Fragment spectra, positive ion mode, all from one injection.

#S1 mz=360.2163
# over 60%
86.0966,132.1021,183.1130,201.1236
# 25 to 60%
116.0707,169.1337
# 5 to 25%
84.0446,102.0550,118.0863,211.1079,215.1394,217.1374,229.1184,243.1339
Small ions: 169.1337 C9H17N2O+, 132.1021 C6H14NO2+, 118.0863 C5H12NO2+, 116.0707 C5H10NO2+, 102.0550 C4H8NO2+, 86.0966 C5H12N+, 84.0446 C4H6NO+. Commonly read as 86.0966 (leucine or isoleucine immonium), though other structures fit. It comes off at 118 s.

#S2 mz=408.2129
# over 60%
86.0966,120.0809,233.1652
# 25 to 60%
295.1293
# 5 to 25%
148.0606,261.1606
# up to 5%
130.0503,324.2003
C20H30N3O6+; most likely C20H29N3O6 as [M+H]+. No structure assigned. Class: Polypeptides. It comes off at 120 s.
Possible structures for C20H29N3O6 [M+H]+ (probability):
- Leu-Phe-Glu, CC(C)CC(N)C(=O)NC(Cc1ccccc1)C(=O)NC(CCC(=O)O)C(=O)O: 28%
- Ile-Phe-Glu, CCC(C)C(N)C(=O)NC(Cc1ccccc1)C(=O)NC(CCC(=O)O)C(=O)O: 17%
- none of these: 55%
Peak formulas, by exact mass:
- 295.1293 = C14H19N2O5+
- 261.1606 = C15H21N2O2+
- 233.1652 = C14H21N2O+
- 148.0606 = C5H10NO4+
- 120.0809 = C8H10N+
- 86.0966 = C5H12N+

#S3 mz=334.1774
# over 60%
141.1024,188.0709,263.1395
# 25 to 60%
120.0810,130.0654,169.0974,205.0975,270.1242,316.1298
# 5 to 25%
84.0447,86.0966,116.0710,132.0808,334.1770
Tentatively Ala-Pro-Phe, CC(N)C(=O)N1CCCC1C(=O)NC(Cc1ccccc1)C(=O)O or a related isomer (C17H23N3O4, [M+H]+). It comes off at 121 s.
Possible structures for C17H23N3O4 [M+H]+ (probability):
- Ala-Pro-Phe, CC(N)C(=O)N1CCCC1C(=O)NC(Cc1ccccc1)C(=O)O: 56%
- none of these: 44%
Peak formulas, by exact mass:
- 334.1770 = precursor
- 270.1242 = C15H16N3O2+
- 263.1395 = C14H19N2O3+
- 205.0975 = C11H13N2O2+
- 188.0709 = C11H10NO2+
- 169.0974 = C8H13N2O2+
- 141.1024 = C7H13N2O+
- 132.0808 = C9H10N+
- 130.0654 = C9H8N+
- 120.0810 = C8H10N+
- 116.0710 = C5H10NO2+
- 86.0966 = C5H12N+
- 84.0447 = C4H6NO+

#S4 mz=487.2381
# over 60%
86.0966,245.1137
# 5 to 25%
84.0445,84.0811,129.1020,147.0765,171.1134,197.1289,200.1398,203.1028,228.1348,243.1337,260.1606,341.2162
C21H35N4O9+; most likely C21H34N4O9 as [M+H]+. No structure assigned. It comes off at 121 s.
Peak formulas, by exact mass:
- 260.1606 = C11H22N3O4+
- 245.1137 = C10H17N2O5+
- 243.1337 = C11H19N2O4+
- 228.1348 = C10H18N3O3+
- 203.1028 = C8H15N2O4+
- 200.1398 = C9H18N3O2+
- 197.1289 = C10H17N2O2+
- 171.1134 = C8H15N2O2+
- 147.0765 = C5H11N2O3+
- 129.1020 = C6H13N2O+
- 86.0966 = C5H12N+
- 84.0811 = C5H10N+
- 84.0445 = C4H6NO+

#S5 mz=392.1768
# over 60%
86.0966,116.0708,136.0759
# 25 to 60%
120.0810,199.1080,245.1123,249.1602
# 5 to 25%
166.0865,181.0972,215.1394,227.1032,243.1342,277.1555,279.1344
Small ions: 136.0759 C8H10NO+, 120.0810 C8H10N+, 116.0708 C5H10NO2+, 86.0966 C5H12N+. Commonly read as 136.0759 (tyrosine immonium), 120.0810 (phenylalanine immonium), 86.0966 (leucine or isoleucine immonium), though other structures fit. It comes off at 121 s.

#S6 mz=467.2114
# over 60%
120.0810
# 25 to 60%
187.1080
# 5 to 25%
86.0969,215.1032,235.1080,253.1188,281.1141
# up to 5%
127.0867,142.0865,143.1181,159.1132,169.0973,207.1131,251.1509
Ion formula probably C21H31N4O8+. This scan alone may not settle the call. It comes off at 122 s.
Peak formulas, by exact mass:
- 281.1141 = C13H17N2O5+
- 253.1188 = C12H17N2O4+
- 235.1080 = C12H15N2O3+
- 215.1032 = C9H15N2O4+
- 187.1080 = C8H15N2O3+
- 120.0810 = C8H10N+
- 86.0969 = C5H12N+

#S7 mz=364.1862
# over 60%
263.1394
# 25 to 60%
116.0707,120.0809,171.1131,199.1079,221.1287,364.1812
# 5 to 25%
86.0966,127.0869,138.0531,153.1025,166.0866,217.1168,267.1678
[M+H]+ of C18H25N3O5; probably Thr-Pro-Phe, CC(O)C(N)C(=O)N1CCCC1C(=O)NC(Cc1ccccc1)C(=O)O or a near isomer. Class: Polypeptides. It comes off at 122 s.
Possible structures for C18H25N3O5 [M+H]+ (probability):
- Thr-Pro-Phe, CC(O)C(N)C(=O)N1CCCC1C(=O)NC(Cc1ccccc1)C(=O)O: 75%
- none of these: 25%
Peak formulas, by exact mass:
- 263.1394 = C14H19N2O3+
- 221.1287 = C12H17N2O2+
- 199.1079 = C9H15N2O3+
- 171.1131 = C8H15N2O2+
- 166.0866 = C9H12NO2+
- 153.1025 = C8H13N2O+
- 127.0869 = C6H11N2O+
- 120.0809 = C8H10N+
- 116.0707 = C5H10NO2+
- 86.0966 = C5H12N+

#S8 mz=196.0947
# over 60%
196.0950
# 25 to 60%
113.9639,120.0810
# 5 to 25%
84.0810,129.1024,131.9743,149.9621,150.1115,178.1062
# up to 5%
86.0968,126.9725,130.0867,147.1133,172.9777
C8H15NNaO3+; most likely C8H15NO3 as [M+Na]+. No structure assigned. It comes off at 123 s.

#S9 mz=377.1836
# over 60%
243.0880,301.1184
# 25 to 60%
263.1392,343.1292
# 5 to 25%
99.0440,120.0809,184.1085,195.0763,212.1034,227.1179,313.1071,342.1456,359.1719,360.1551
Tentatively Asn-Pro-Phe, NC(=O)CC(N)C(=O)N1CCCC1C(=O)NC(Cc1ccccc1)C(=O)O or a related isomer (C18H24N4O5, [M+H]+). It comes off at 123 s.
Possible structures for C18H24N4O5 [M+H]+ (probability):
- Asn-Pro-Phe, NC(=O)CC(N)C(=O)N1CCCC1C(=O)NC(Cc1ccccc1)C(=O)O: 56%
- none of these: 44%
Peak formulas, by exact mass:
- 360.1551 = C18H22N3O5+
- 359.1719 = C18H23N4O4+
- 342.1456 = C18H20N3O4+
- 313.1071 = C16H15N3O4+•
- 301.1184 = C16H17N2O4+
- 263.1392 = C14H19N2O3+
- 243.0880 = C12H11N4O2+
- 227.1179 = C14H15N2O+
- 212.1034 = C9H14N3O3+
- 195.0763 = C9H11N2O3+
- 184.1085 = C8H14N3O2+
- 120.0809 = C8H10N+
- 99.0440 = C5H7O2+

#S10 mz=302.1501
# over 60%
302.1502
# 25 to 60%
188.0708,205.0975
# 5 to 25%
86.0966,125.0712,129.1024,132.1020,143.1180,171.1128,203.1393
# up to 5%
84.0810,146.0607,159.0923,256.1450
[M+H]+ of C16H19N3O3; probably prolyltryptophan, O=C(O)C(Cc1c[nH]c2ccccc12)NC(=O)C1CCCN1 or a near isomer. Class: Carboxylic acids and derivatives. It comes off at 124 s.
Possible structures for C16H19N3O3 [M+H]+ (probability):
- prolyltryptophan, O=C(O)C(Cc1c[nH]c2ccccc12)NC(=O)C1CCCN1: 73%
- none of these: 27%
Peak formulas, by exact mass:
- 302.1502 = precursor
- 256.1450 = C15H18N3O+
- 205.0975 = C11H13N2O2+
- 188.0708 = C11H10NO2+
- 171.1128 = C8H15N2O2+
- 159.0923 = C10H11N2+
- 146.0607 = C9H8NO+
- 143.1180 = C7H15N2O+
- 132.1020 = C6H14NO2+
- 129.1024 = C6H13N2O+
- 125.0712 = C6H9N2O+
- 86.0966 = C5H12N+
- 84.0810 = C5H10N+

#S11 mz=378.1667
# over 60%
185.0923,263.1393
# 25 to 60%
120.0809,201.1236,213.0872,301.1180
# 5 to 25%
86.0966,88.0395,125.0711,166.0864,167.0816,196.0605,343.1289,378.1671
Tentatively Asp-Pro-Phe, NC(CC(=O)O)C(=O)N1CCCC1C(=O)NC(Cc1ccccc1)C(=O)O or a related isomer (C18H23N3O6, [M+H]+). Class: Polypeptides. It comes off at 124 s.
Possible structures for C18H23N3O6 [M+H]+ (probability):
- Asp-Pro-Phe, NC(CC(=O)O)C(=O)N1CCCC1C(=O)NC(Cc1ccccc1)C(=O)O: 54%
- none of these: 46%
Peak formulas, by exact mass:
- 378.1671 = precursor
- 343.1289 = C18H19N2O5+
- 301.1180 = C16H17N2O4+
- 263.1393 = C14H19N2O3+
- 213.0872 = C9H13N2O4+
- 201.1236 = C9H17N2O3+
- 196.0605 = C9H10NO4+
- 185.0923 = C8H13N2O3+
- 167.0816 = C8H11N2O2+
- 166.0864 = C9H12NO2+
- 125.0711 = C6H9N2O+
- 120.0809 = C8H10N+
- 88.0395 = C3H6NO2+
- 86.0966 = C5H12N+

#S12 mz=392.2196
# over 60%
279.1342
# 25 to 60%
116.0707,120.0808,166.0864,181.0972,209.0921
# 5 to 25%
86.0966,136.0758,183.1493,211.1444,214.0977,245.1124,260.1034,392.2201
Tentatively Ile-Pro-Tyr, CCC(C)C(N)C(=O)N1CCCC1C(=O)NC(Cc1ccc(O)cc1)C(=O)O or a related isomer (C20H29N3O5, [M+H]+). It comes off at 124 s.
Peak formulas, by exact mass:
- 392.2201 = precursor
- 279.1342 = C14H19N2O4+
- 260.1034 = C13H14N3O3+
- 245.1124 = C10H17N2O5+
- 214.0977 = C12H12N3O+
- 211.1444 = C11H19N2O2+
- 209.0921 = C10H13N2O3+
- 183.1493 = C10H19N2O+
- 181.0972 = C9H13N2O2+
- 166.0864 = C9H12NO2+
- 136.0758 = C8H10NO+
- 120.0808 = C8H10N+
- 116.0707 = C5H10NO2+
- 86.0966 = C5H12N+

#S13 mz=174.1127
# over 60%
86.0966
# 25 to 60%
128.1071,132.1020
Tentatively N-acetyl-l-leucine, CC(=O)NC(CC(C)C)C(=O)O or a related isomer (C8H15NO3, [M+H]+). Class: Carboxylic acids and derivatives. It comes off at 124 s.
Possible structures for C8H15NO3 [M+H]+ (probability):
- N-acetyl-l-leucine, CC(=O)NC(CC(C)C)C(=O)O: 63%
- N-Acetyl-allo-isoleucine, CCC(C)C(NC(C)=O)C(=O)O: 6%
- N-acetyl-d-norleucine, CCCCC(NC(C)=O)C(=O)O: 6%
- none of these: 25%
Peak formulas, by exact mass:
- 132.1020 = C6H14NO2+
- 128.1071 = C7H14NO+
- 86.0966 = C5H12N+

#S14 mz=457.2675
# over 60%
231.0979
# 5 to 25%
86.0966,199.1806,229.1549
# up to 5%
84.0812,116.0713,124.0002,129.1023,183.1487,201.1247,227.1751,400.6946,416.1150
C21H37N4O7+; most likely C21H36N4O7 as [M+H]+. No structure assigned. This scan alone may not settle the call. It comes off at 125 s.
Peak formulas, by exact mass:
- 231.0979 = C9H15N2O5+
- 229.1549 = C11H21N2O3+
- 199.1806 = C11H23N2O+
- 129.1023 = C6H13N2O+
- 86.0966 = C5H12N+

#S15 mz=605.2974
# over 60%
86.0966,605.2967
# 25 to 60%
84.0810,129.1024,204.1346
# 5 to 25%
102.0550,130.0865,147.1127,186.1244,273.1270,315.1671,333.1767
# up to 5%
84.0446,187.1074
C25H45N6O9S+; most likely C25H44N6O9S as [M+H]+. No structure assigned. Class: Polypeptides. It comes off at 126 s.
Peak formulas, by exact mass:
- 605.2967 = precursor
- 333.1767 = C13H25N4O6+
- 315.1671 = C13H23N4O5+
- 204.1346 = C8H18N3O3+
- 187.1074 = C8H15N2O3+
- 186.1244 = C8H16N3O2+
- 147.1127 = C6H15N2O2+
- 130.0865 = C6H12NO2+
- 129.1024 = C6H13N2O+
- 102.0550 = C4H8NO2+
- 86.0966 = C5H12N+
- 84.0810 = C5H10N+
- 84.0446 = C4H6NO+

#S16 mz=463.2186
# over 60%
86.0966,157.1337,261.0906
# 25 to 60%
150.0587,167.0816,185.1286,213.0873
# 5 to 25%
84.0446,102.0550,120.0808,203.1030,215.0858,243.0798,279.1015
Ion formula probably C22H31N4O7+. Another ion of the same compound would help confirm this. It comes off at 129 s.
Peak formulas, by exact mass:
- 243.0798 = C18H11O+
- 215.0858 = C17H11+
- 213.0873 = C9H13N2O4+
- 203.1030 = C8H15N2O4+
- 185.1286 = C9H17N2O2+
- 167.0816 = C8H11N2O2+
- 157.1337 = C8H17N2O+
- 120.0808 = C8H10N+
- 102.0550 = C4H8NO2+
- 86.0966 = C5H12N+
- 84.0446 = C4H6NO+

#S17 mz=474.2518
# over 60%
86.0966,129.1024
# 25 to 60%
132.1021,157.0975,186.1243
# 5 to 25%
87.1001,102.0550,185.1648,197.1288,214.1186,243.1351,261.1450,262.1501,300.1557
Small ions: 157.0975 C7H13N2O2+, 132.1021 C6H14NO2+, 129.1024 C6H13N2O+, 102.0550 C4H8NO2+, 86.0966 C5H12N+. Commonly read as 86.0966 (leucine or isoleucine immonium), though other structures fit. It comes off at 130 s.

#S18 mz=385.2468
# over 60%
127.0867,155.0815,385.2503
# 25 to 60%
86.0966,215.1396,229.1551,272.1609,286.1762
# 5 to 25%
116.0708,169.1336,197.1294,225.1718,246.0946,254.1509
Small ions: 127.0867 C6H11N2O+, 116.0708 C5H10NO2+, 86.0966 C5H12N+. Commonly read as 86.0966 (leucine or isoleucine immonium), though other structures fit. It comes off at 131 s.

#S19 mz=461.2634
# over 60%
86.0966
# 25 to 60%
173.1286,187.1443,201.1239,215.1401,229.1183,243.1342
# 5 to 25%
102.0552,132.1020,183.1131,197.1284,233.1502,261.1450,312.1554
C20H37N4O8+; most likely C20H36N4O8 as [M+H]+. No structure assigned. This scan alone may not settle the call. It comes off at 131 s.
Peak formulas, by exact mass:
- 312.1554 = C14H22N3O5+
- 261.1450 = C11H21N2O5+
- 243.1342 = C11H19N2O4+
- 233.1502 = C10H21N2O4+
- 229.1183 = C10H17N2O4+
- 215.1401 = C10H19N2O3+
- 201.1239 = C9H17N2O3+
- 197.1284 = C10H17N2O2+
- 187.1443 = C9H19N2O2+
- 183.1131 = C9H15N2O2+
- 173.1286 = C8H17N2O2+
- 132.1020 = C6H14NO2+
- 102.0552 = C4H8NO2+
- 86.0966 = C5H12N+

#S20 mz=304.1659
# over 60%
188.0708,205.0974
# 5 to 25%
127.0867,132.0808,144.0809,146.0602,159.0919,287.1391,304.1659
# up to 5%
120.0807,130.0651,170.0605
Tentatively Val-trp, CC(C)C(N)C(=O)NC(Cc1c[nH]c2ccccc12)C(=O)O or a related isomer (C16H21N3O3, [M+H]+). Class: Carboxylic acids and derivatives. It comes off at 131 s.
Possible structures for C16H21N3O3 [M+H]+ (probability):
- Val-trp, CC(C)C(N)C(=O)NC(Cc1c[nH]c2ccccc12)C(=O)O: 63%
- 2-(2-aminopentanoylamino)-3-(1H-indol-3-yl)propanoic acid, CCCC(N)C(=O)NC(Cc1c[nH]c2ccccc12)C(=O)O: 5%
- NCCCCC(=O)NC(Cc1c[nH]c2ccccc12)C(=O)O (in silico): 3%
- none of these: 29%
Peak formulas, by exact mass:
- 304.1659 = precursor
- 287.1391 = C16H19N2O3+
- 205.0974 = C11H13N2O2+
- 188.0708 = C11H10NO2+
- 170.0605 = C11H8NO+
- 159.0919 = C10H11N2+
- 146.0602 = C9H8NO+
- 144.0809 = C10H10N+
- 132.0808 = C9H10N+
- 130.0651 = C9H8N+
- 127.0867 = C6H11N2O+

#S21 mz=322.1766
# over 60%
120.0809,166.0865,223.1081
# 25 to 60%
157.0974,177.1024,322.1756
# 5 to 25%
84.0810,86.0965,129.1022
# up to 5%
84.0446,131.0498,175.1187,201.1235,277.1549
[M+H]+ of C16H23N3O4; probably Val-Gly-Phe, CC(C)C(N)C(=O)NCC(=O)NC(Cc1ccccc1)C(=O)O or a near isomer. Class: Polypeptides. It comes off at 131 s.
Possible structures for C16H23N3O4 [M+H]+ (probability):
- Val-Gly-Phe, CC(C)C(N)C(=O)NCC(=O)NC(Cc1ccccc1)C(=O)O: 74%
- none of these: 26%
Peak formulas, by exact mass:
- 322.1756 = precursor
- 223.1081 = C11H15N2O3+
- 177.1024 = C10H13N2O+
- 166.0865 = C9H12NO2+
- 157.0974 = C7H13N2O2+
- 129.1022 = C6H13N2O+
- 120.0809 = C8H10N+
- 86.0965 = C5H12N+
- 84.0810 = C5H10N+

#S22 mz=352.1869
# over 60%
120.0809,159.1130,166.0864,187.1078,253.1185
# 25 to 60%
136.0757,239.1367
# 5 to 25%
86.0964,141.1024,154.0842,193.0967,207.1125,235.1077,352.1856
Tentatively Val-Ser-Phe, CC(C)C(N)C(=O)NC(CO)C(=O)NC(Cc1ccccc1)C(=O)O or a related isomer (C17H25N3O5, [M+H]+). Class: Polypeptides. It comes off at 132 s.
Possible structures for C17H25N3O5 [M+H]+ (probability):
- Val-Ser-Phe, CC(C)C(N)C(=O)NC(CO)C(=O)NC(Cc1ccccc1)C(=O)O: 64%
- Ser-Val-Phe, CC(C)C(NC(=O)C(N)CO)C(=O)NC(Cc1ccccc1)C(=O)O: 3%
- none of these: 33%
Peak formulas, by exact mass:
- 352.1856 = precursor
- 253.1185 = C12H17N2O4+
- 235.1077 = C12H15N2O3+
- 207.1125 = C11H15N2O2+
- 193.0967 = C10H13N2O2+
- 187.1078 = C8H15N2O3+
- 166.0864 = C9H12NO2+
- 159.1130 = C7H15N2O2+
- 141.1024 = C7H13N2O+
- 136.0757 = C8H10NO+
- 120.0809 = C8H10N+
- 86.0964 = C5H12N+

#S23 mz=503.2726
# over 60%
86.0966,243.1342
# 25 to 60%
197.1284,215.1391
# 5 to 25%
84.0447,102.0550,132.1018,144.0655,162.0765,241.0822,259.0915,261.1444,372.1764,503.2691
Tentatively CC(C)CC(N)C(=O)NC(CCC(=O)O)C(=O)NC(CCC(=O)O)C(=O)NC(CC(C)C)C(=O)O or a related isomer (C22H38N4O9, [M+H]+). Class: Polypeptides. It comes off at 133 s.
Possible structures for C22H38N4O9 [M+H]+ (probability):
- CC(C)CC(N)C(=O)NC(CCC(=O)O)C(=O)NC(CCC(=O)O)C(=O)NC(CC(C)C)C(=O)O: 34%
- none of these: 66%
Peak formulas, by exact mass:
- 503.2691 = precursor
- 372.1764 = C16H26N3O7+
- 261.1444 = C11H21N2O5+
- 259.0915 = C10H15N2O6+
- 243.1342 = C11H19N2O4+
- 241.0822 = C10H13N2O5+
- 215.1391 = C10H19N2O3+
- 197.1284 = C10H17N2O2+
- 162.0765 = C6H12NO4+
- 144.0655 = C6H10NO3+
- 132.1018 = C6H14NO2+
- 102.0550 = C4H8NO2+
- 86.0966 = C5H12N+
- 84.0447 = C4H6NO+

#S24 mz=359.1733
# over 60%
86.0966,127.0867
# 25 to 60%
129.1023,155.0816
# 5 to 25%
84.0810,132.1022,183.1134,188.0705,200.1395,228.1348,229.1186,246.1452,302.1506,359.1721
[M+H]+ of C18H22N4O4; probably NCC(=O)N1CCCC1C(=O)NC(Cc1c[nH]c2ccccc12)C(=O)O or a near isomer. Class: Carboxylic acids and derivatives. It comes off at 134 s.
Possible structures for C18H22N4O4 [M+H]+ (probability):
- NCC(=O)N1CCCC1C(=O)NC(Cc1c[nH]c2ccccc12)C(=O)O: 74%
- none of these: 26%
Peak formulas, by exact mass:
- 359.1721 = precursor
- 302.1506 = C16H20N3O3+
- 229.1186 = C10H17N2O4+
- 228.1348 = C10H18N3O3+
- 200.1395 = C9H18N3O2+
- 188.0705 = C11H10NO2+
- 183.1134 = C9H15N2O2+
- 155.0816 = C7H11N2O2+
- 132.1022 = C6H14NO2+
- 129.1023 = C6H13N2O+
- 127.0867 = C6H11N2O+
- 86.0966 = C5H12N+
- 84.0810 = C5H10N+

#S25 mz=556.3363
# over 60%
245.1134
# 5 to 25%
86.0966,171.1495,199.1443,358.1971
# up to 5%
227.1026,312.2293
C26H46N5O8+; most likely C26H45N5O8 as [M+H]+. No structure assigned. Class: Polypeptides. It comes off at 134 s.
Peak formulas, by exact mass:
- 358.1971 = C16H28N3O6+
- 245.1134 = C10H17N2O5+
- 199.1443 = C10H19N2O2+
- 171.1495 = C9H19N2O+
- 86.0966 = C5H12N+

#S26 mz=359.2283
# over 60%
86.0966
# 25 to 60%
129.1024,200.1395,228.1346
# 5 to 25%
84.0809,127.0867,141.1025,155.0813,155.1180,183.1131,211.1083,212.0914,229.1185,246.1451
Tentatively Leu-Asn-Ile, CCC(C)C(NC(=O)C(CC(N)=O)NC(=O)C(N)CC(C)C)C(=O)O or a related isomer (C16H30N4O5, [M+H]+). It comes off at 136 s.
Possible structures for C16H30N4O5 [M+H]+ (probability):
- Leu-Asn-Ile, CCC(C)C(NC(=O)C(CC(N)=O)NC(=O)C(N)CC(C)C)C(=O)O: 17%
- Ile-Asn-Ile, CCC(C)C(N)C(=O)NC(CC(N)=O)C(=O)NC(C(=O)O)C(C)CC: 12%
- Ile-Asn-Leu, CCC(C)C(N)C(=O)NC(CC(N)=O)C(=O)NC(CC(C)C)C(=O)O: 7%
- Leu-Asn-Leu, CC(C)CC(N)C(=O)NC(CC(N)=O)C(=O)NC(CC(C)C)C(=O)O: 6%
- none of these: 58%
Peak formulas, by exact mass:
- 246.1451 = C10H20N3O4+
- 229.1185 = C10H17N2O4+
- 228.1346 = C10H18N3O3+
- 212.0914 = C10H14NO4+
- 211.1083 = C10H15N2O3+
- 200.1395 = C9H18N3O2+
- 183.1131 = C9H15N2O2+
- 155.1180 = C8H15N2O+
- 155.0813 = C7H11N2O2+
- 141.1025 = C7H13N2O+
- 129.1024 = C6H13N2O+
- 127.0867 = C6H11N2O+
- 86.0966 = C5H12N+
- 84.0809 = C5H10N+

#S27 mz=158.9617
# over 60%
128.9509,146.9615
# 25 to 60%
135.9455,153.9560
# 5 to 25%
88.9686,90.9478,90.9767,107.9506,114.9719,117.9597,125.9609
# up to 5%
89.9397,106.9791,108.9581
Reads as inorganic or metal-containing ion. It comes off at 137 s.

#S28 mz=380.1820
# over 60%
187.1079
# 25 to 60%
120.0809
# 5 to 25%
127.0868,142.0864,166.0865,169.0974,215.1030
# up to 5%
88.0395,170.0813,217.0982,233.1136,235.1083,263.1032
[M+H]+ of C18H25N3O6; probably Asp-Val-Phe, CC(C)C(NC(=O)C(N)CC(=O)O)C(=O)NC(Cc1ccccc1)C(=O)O or a near isomer. Class: Polypeptides. It comes off at 138 s.
Possible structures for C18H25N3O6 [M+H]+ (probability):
- Asp-Val-Phe, CC(C)C(NC(=O)C(N)CC(=O)O)C(=O)NC(Cc1ccccc1)C(=O)O: 72%
- none of these: 28%
Peak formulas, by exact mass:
- 215.1030 = C9H15N2O4+
- 187.1079 = C8H15N2O3+
- 169.0974 = C8H13N2O2+
- 166.0865 = C9H12NO2+
- 142.0864 = C7H12NO2+
- 127.0868 = C6H11N2O+
- 120.0809 = C8H10N+

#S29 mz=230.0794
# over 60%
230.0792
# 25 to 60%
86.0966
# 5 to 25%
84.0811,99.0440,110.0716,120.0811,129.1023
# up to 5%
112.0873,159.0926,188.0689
Composition C11H13NNaO3+; not identified further. It comes off at 139 s.

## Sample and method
Species: Bacillus subtilis
MS platform: Q Exactive
Study: Bacillus-Fungus interaction IV
Repository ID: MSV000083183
